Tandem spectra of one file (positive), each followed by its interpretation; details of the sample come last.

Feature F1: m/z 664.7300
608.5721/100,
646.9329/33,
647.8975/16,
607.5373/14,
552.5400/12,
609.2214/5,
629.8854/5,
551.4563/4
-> Likely inorganic or metal-containing ion. RT = 84.6 min

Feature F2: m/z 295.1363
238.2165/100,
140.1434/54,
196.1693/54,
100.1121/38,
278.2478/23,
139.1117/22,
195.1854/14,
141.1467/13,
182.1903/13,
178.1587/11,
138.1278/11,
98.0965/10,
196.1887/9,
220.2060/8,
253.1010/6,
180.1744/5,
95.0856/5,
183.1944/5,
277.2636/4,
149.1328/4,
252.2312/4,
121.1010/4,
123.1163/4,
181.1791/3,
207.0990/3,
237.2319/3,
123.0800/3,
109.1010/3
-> By mass alone: 100.1121 C6H14N+, 98.0965 C6H12N+, 95.0856 C7H11+. RT = 84.7 min

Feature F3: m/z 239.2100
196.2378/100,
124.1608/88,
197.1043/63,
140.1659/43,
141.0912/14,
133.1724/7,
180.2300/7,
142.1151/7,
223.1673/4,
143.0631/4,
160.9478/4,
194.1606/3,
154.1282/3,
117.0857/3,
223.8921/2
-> The ion is C14H27N2O+. This scan alone may not settle the call. Some main peaks are unassigned, so the spectrum may be mixed. RT = 84.7 min

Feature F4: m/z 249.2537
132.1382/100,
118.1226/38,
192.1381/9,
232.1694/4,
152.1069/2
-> By mass alone: 132.1382 C7H18NO+, 118.1226 C6H16NO+. RT = 84.7 min

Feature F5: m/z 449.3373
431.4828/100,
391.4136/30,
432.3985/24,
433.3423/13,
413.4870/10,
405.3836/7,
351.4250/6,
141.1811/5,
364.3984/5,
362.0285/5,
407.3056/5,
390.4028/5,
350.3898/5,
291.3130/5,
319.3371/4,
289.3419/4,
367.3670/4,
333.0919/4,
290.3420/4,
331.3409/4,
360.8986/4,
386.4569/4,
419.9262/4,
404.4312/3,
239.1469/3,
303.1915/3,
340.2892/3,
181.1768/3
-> Best ion formula, uncertain: C26H45N2O4+. This scan alone may not settle the call. Some main peaks are unassigned, so the spectrum may be mixed. RT = 84.8 min

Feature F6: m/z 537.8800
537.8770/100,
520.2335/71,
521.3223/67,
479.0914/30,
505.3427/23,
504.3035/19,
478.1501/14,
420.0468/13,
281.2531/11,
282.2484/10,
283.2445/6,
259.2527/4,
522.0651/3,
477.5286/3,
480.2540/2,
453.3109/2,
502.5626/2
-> Likely inorganic or metal-containing ion. This scan alone may not settle the call. RT = 84.9 min

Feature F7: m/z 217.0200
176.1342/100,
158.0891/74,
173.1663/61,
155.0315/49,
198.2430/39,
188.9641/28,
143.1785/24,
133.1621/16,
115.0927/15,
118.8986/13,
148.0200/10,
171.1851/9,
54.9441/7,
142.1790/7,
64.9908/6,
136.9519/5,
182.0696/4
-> No confident match or formula. RT = 85.0 min

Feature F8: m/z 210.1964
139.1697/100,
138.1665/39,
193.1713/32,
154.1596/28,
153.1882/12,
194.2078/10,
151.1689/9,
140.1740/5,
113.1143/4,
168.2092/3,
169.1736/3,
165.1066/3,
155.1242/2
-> The ion is C12H24N3+. This scan alone may not settle the call. Some main peaks are unassigned, so the spectrum may be mixed. RT = 85.1 min

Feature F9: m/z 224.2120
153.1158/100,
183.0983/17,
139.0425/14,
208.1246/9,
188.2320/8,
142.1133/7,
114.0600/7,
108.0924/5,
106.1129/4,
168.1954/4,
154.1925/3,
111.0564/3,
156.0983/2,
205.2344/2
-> The ion is C13H26N3+. This scan alone may not settle the call. Some main peaks are unassigned, so the spectrum may be mixed. RT = 85.1 min

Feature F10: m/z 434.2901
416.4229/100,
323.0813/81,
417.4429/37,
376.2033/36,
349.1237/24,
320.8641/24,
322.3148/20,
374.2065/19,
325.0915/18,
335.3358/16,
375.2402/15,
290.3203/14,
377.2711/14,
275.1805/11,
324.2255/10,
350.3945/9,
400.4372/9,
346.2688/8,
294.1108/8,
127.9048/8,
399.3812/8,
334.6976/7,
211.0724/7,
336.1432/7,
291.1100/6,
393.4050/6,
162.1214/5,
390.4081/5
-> Best ion formula, uncertain: C25H40NO5+. This scan alone may not settle the call. Some main peaks are unassigned, so the spectrum may be mixed. RT = 85.1 min

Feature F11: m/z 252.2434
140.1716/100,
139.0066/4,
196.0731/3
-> The ion is C15H30N3+. This scan alone may not settle the call. Some main peaks are unassigned, so the spectrum may be mixed. RT = 85.2 min

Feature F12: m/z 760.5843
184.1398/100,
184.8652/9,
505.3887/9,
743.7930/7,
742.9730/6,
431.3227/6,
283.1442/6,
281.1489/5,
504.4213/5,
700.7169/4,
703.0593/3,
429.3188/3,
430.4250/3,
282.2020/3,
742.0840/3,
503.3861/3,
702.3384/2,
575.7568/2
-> Best ion formula, uncertain: C42H83NO8P+. Some main peaks are unassigned, so the spectrum may be mixed. RT = 85.3 min

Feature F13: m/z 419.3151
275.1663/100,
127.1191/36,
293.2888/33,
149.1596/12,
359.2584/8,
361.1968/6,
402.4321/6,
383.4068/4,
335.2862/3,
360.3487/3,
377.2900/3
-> Best ion formula, uncertain: C26H43O4+. RT = 85.3 min.
Fragment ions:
- 275.1663 = C17H23O3+
- 359.2584 = C23H35O3+ loss of C3H8O

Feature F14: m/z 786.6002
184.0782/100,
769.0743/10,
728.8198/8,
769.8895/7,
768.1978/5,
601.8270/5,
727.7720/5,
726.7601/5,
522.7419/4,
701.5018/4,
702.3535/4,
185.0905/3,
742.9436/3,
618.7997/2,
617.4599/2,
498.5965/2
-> Best ion formula, uncertain: C44H85NO8P+. Some main peaks are unassigned, so the spectrum may be mixed. RT = 85.4 min

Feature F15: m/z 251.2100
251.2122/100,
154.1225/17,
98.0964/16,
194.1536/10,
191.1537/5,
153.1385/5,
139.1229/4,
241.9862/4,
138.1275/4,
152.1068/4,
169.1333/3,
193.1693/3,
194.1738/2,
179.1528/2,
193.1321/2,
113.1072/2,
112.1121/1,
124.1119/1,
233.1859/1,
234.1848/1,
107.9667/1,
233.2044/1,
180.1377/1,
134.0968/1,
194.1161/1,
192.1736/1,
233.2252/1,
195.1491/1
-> Formula candidates: C15H27N2O+, score 0.82. If right, neutral C15H26N2O, [M+H]+. If C15H27N2O+: assigned ions: 234.1848 C15H24NO+, 195.1491 C11H19N2O+, 194.1536 C12H20NO+, 193.1693 C12H21N2+, 193.1321 C11H17N2O+, 192.1736 C13H22N+, 191.1537 C12H19N2+, 180.1377 C11H18NO+, 179.1528 C11H19N2+, 169.1333 C9H17N2O+, 154.1225 C9H16NO+, 153.1385 C9H17N2+, 152.1068 C9H14NO+, 139.1229 C8H15N2+, 138.1275 C9H16N+, 134.0968 C9H12N+, 124.1119 C8H14N+, 113.1072 C6H13N2+, 112.1121 C7H14N+, 98.0964 C6H12N+. RT = 85.4 min

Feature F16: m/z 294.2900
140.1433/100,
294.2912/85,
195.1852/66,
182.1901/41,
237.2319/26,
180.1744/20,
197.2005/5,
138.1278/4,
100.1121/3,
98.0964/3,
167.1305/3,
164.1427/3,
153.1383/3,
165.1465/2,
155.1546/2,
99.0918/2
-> Ion C18H36N3+, likely [M+H]+ of C18H35N3; structure open. RT = 85.6 min.
Fragment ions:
- 140.1433 = C9H18N+
- 180.1744 = C12H22N+
- 182.1901 = C12H24N+
- 195.1852 = C12H23N2+ loss of C6H13N
- 197.2005 = C12H25N2+ loss of C6H11N
- 237.2319 = C15H29N2+ loss of C3H7N
- 294.2912 = C18H36N3+ precursor

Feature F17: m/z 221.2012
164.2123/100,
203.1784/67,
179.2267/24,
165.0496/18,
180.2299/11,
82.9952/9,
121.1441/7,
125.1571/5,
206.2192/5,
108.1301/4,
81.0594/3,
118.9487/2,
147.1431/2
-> Best ion formula, uncertain: C14H25N2+. Another ion of the same compound would help confirm this. Some main peaks are unassigned, so the spectrum may be mixed. RT = 85.6 min

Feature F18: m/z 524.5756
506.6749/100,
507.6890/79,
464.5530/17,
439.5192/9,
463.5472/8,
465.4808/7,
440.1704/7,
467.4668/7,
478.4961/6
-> Best ion formula, uncertain: C35H74NO+. This scan alone may not settle the call. RT = 85.6 min

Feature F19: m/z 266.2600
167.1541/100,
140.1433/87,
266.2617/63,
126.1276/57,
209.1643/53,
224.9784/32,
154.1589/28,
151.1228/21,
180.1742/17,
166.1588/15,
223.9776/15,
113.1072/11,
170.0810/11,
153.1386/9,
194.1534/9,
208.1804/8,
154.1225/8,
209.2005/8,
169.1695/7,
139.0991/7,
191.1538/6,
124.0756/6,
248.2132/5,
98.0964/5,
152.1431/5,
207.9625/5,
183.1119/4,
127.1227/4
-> By mass alone: 169.1695 C10H21N2+, 167.1541 C10H19N2+, 166.1588 C11H20N+, 154.1589 C10H20N+, 153.1386 C9H17N2+, 151.1228 C9H15N2+, 140.1433 C9H18N+, 126.1276 C8H16N+, 113.1072 C6H13N2+, 98.0964 C6H12N+. RT = 85.6 min

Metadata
Species: Homo sapiens
Mass spectrometer: LTQ Orbitrap Velos
Study design: Lipidomics of primary human airway epithelial cells infected with icMERS-CoV or mock-infected, sampled over a 0-48 h time course. The study asks how the host lipid profile changes during coronavirus infection.
Time: 48 h
Material: primary human airway epithelial cells
Method: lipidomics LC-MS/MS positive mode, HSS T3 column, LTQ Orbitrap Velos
Treatment: mock infection
Study: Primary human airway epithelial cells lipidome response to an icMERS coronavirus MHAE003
